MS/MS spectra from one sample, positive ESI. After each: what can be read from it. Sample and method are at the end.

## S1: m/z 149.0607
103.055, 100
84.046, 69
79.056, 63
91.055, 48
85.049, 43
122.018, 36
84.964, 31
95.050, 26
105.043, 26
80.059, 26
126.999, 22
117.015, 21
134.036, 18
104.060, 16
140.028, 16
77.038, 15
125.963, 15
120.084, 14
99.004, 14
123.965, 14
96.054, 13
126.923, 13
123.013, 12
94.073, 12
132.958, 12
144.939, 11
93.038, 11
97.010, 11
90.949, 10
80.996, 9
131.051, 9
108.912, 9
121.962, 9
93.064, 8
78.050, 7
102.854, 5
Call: Ion formula C9H9O2+; adduct and structure open. Much of the strong signal is not assigned to this ion. Retention time: 45 s.

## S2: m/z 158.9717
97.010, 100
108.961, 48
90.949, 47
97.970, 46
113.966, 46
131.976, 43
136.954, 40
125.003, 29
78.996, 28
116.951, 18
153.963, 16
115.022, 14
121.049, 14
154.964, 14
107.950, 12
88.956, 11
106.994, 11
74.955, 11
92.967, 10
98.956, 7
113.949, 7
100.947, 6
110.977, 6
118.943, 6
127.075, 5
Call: Likely inorganic or metal-containing ion. Estimated probability 0.80. Retention time: 52 s.

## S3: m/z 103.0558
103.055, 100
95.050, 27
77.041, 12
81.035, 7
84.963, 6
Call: Best ion formula, uncertain: C8H7+. Retention time: 42 s.

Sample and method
Mass spectrometer: maXis
Preparation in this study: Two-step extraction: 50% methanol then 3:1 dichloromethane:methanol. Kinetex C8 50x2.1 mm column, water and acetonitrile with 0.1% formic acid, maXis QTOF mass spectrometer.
Run type: pooled QC
Title: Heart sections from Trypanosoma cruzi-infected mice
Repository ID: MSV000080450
